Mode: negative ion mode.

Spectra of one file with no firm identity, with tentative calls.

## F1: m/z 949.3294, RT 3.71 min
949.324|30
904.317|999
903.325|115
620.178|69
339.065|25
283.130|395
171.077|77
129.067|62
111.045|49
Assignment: Mass differences fit CH2O2 to 903.325. Fragments with one fitting formula: 171.077 C7H11N2O3-, 129.067 C5H9N2O2-.

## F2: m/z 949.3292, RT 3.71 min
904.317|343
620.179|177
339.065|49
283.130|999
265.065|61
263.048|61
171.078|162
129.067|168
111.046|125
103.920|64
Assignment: Fragments with one fitting formula: 171.078 C7H11N2O3-, 129.067 C5H9N2O2-, 111.046 C6H7O2-.

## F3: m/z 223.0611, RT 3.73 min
223.061|999 = C11H11O5- (precursor)
205.050|189 = C11H9O4- loss of H2O
59.014|170 = C2H3O2- loss of C9H8O3
Assignment: Ion formula C11H11O5-; adduct and structure open. A better scan would help confirm this.

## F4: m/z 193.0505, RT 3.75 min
193.051|999 = C10H9O4- (precursor)
167.071|369
149.061|278 = C9H9O2- loss of CO2
134.037|50 = C8H6O2-•
44.998|62 = CHO2- loss of C9H8O2
Assignment: Likely formula C10H10O4 ([M-H]-, ion C10H9O4-).

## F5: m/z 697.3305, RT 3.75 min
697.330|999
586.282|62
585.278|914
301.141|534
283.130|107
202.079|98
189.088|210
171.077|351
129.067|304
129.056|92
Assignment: Fragments with one fitting formula: 171.077 C7H11N2O3-, 129.067 C5H9N2O2-, 129.056 C6H9O3-.

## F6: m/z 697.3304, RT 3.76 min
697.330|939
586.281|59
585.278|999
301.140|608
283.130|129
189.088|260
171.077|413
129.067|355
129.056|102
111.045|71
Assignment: Fragments with one fitting formula: 171.077 C7H11N2O3-, 129.067 C5H9N2O2-, 129.056 C6H9O3-, 111.045 C6H7O2-.

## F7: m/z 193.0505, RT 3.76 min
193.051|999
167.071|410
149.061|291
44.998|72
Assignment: Likely formula C10H10O4 ([M-H]-, ion C10H9O4-).

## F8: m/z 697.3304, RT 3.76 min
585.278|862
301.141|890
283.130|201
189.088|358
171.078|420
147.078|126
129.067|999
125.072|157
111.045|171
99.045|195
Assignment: Fragments with one fitting formula: 171.078 C7H11N2O3-, 147.078 C5H11N2O3-, 129.067 C5H9N2O2-, 125.072 C6H9N2O-, 111.045 C6H7O2-, 99.045 C5H7O2-.

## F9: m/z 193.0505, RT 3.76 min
193.051|999 = C10H9O4- (precursor)
167.071|651
149.061|465 = C9H9O2- loss of CO2
44.998|252 = CHO2- loss of C9H8O2
Assignment: Likely formula C10H10O4 ([M-H]-, ion C10H9O4-).

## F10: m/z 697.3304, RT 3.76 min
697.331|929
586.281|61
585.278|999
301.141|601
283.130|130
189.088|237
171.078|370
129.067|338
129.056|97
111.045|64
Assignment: Fragments with one fitting formula: 171.078 C7H11N2O3-, 129.067 C5H9N2O2-, 129.056 C6H9O3-, 111.045 C6H7O2-. Tentative formulas, best first: C32H49N4O13- (score 0.13, explains 94%).

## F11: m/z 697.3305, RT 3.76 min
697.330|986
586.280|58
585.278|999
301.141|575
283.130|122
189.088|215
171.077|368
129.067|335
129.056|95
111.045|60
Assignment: Fragments with one fitting formula: 171.077 C7H11N2O3-, 129.067 C5H9N2O2-, 129.056 C6H9O3-, 111.045 C6H7O2-.

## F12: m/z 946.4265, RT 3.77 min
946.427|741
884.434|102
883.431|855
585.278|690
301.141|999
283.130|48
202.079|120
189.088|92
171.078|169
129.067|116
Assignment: Fragments with one fitting formula: 171.078 C7H11N2O3-, 129.067 C5H9N2O2-.

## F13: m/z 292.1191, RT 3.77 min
292.119|999 = C15H18NO5- (precursor)
263.055|14
235.025|83
200.101|42
199.098|384 = C10H15O4- loss of C5H3NO
195.103|17 = C11H15O3- loss of C4H3NO2
193.035|21
192.038|16
191.035|151 = C10H7O4- loss of C5H11NO
Assignment: Ion formula probably C15H18NO5-.

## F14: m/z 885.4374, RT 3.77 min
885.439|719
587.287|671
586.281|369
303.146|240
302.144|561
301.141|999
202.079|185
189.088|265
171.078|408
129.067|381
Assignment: Fragments with one fitting formula: 171.078 C7H11N2O3-, 129.067 C5H9N2O2-.

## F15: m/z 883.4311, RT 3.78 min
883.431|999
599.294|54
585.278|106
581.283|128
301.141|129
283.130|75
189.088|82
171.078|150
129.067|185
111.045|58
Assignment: Fragments with one fitting formula: 171.078 C7H11N2O3-, 129.067 C5H9N2O2-, 111.045 C6H7O2-.

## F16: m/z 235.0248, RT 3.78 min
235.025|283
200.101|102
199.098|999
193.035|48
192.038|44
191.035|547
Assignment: Likely formula C11H8O6 ([M-H]-, ion C11H7O6-). Much of the strong signal is not assigned to this ion.

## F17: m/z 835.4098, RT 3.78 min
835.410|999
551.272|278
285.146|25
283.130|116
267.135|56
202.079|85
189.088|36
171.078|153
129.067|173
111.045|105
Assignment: Fragments with one fitting formula: 171.078 C7H11N2O3-, 129.067 C5H9N2O2-, 111.045 C6H7O2-.

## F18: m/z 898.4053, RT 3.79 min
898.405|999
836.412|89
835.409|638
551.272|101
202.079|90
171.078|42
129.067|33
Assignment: Fragments with one fitting formula: 171.078 C7H11N2O3-, 129.067 C5H9N2O2-.

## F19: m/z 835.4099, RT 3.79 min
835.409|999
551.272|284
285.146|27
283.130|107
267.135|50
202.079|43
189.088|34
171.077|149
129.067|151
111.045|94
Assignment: Fragments with one fitting formula: 171.077 C7H11N2O3-, 129.067 C5H9N2O2-, 111.045 C6H7O2-.

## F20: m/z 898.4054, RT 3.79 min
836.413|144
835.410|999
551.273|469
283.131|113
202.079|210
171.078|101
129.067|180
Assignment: Fragments with one fitting formula: 171.078 C7H11N2O3-, 129.067 C5H9N2O2-.

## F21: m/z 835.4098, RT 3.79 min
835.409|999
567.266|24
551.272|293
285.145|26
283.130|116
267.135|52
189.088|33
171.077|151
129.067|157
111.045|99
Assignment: Fragments with one fitting formula: 171.077 C7H11N2O3-, 129.067 C5H9N2O2-, 111.045 C6H7O2-.

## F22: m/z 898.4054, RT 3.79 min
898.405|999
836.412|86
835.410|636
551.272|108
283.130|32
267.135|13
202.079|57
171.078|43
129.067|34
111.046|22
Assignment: Fragments with one fitting formula: 171.078 C7H11N2O3-, 129.067 C5H9N2O2-.

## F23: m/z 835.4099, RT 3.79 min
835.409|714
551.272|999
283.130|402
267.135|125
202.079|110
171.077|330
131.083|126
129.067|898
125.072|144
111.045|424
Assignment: Fragments with one fitting formula: 171.077 C7H11N2O3-, 131.083 C5H11N2O2-, 129.067 C5H9N2O2-, 125.072 C6H9N2O-, 111.045 C6H7O2-.

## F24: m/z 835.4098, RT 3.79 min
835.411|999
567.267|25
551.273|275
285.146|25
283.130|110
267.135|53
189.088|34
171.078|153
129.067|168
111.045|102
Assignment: Fragments with one fitting formula: 171.078 C7H11N2O3-, 129.067 C5H9N2O2-, 111.045 C6H7O2-.

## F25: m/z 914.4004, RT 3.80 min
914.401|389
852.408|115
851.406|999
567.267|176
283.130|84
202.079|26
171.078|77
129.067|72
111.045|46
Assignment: Fragments with one fitting formula: 171.078 C7H11N2O3-, 129.067 C5H9N2O2-.

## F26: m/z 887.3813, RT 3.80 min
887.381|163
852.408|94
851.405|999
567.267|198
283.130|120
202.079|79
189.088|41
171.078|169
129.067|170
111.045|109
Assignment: Mass differences fit HCl to 851.405. Fragments with one fitting formula: 171.078 C7H11N2O3-, 129.067 C5H9N2O2-, 111.045 C6H7O2-.

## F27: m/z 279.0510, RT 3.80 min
279.050|282 = C13H11O7- (precursor)
261.040|999 = C13H9O6- loss of H2O
217.051|372 = C12H9O4- loss of CH2O3
205.050|170 = C11H9O4- loss of C2H2O3
202.079|414
173.061|395 = C11H9O2- loss of C2H2O5
72.993|466 = C2HO3-
Assignment: [M-H]- of C13H12O7; best candidate, uncertain: Diaportinic acid, COc1cc(O)c2c(=O)oc(CC(O)C(=O)O)cc2c1.
Ranked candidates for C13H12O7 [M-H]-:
- Diaportinic acid, COc1cc(O)c2c(=O)oc(CC(O)C(=O)O)cc2c1 0.68
- not listed 0.32

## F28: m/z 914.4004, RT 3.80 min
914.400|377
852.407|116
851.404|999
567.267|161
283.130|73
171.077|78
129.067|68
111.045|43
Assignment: Fragments with one fitting formula: 171.077 C7H11N2O3-, 129.067 C5H9N2O2-.

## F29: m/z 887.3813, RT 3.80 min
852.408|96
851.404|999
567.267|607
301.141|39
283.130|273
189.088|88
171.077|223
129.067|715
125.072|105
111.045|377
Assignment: Mass differences fit HCl to 851.404. Fragments with one fitting formula: 171.077 C7H11N2O3-, 129.067 C5H9N2O2-, 125.072 C6H9N2O-, 111.045 C6H7O2-.

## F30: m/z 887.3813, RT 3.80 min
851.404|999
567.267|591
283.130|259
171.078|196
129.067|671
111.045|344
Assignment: Mass differences fit HCl to 851.404. Fragments with one fitting formula: 171.078 C7H11N2O3-, 129.067 C5H9N2O2-, 111.045 C6H7O2-.

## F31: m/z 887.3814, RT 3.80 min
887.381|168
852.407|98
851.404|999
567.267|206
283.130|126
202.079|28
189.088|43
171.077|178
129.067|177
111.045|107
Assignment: Mass differences fit HCl to 851.404. Fragments with one fitting formula: 171.077 C7H11N2O3-, 129.067 C5H9N2O2-, 111.045 C6H7O2-.

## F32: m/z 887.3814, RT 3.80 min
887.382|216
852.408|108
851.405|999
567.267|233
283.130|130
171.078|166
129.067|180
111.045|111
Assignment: Mass differences fit HCl to 851.405. Fragments with one fitting formula: 171.078 C7H11N2O3-, 129.067 C5H9N2O2-, 111.045 C6H7O2-.

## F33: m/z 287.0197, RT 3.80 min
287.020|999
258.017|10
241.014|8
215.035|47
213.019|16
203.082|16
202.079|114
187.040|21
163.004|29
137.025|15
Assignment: Ion formula C14H7O7-; adduct and structure open.

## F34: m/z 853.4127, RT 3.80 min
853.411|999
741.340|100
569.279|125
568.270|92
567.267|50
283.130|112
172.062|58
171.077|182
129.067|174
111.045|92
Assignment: Fragments with one fitting formula: 172.062 C7H10NO4-, 171.077 C7H11N2O3-, 129.067 C5H9N2O2-, 111.045 C6H7O2-.
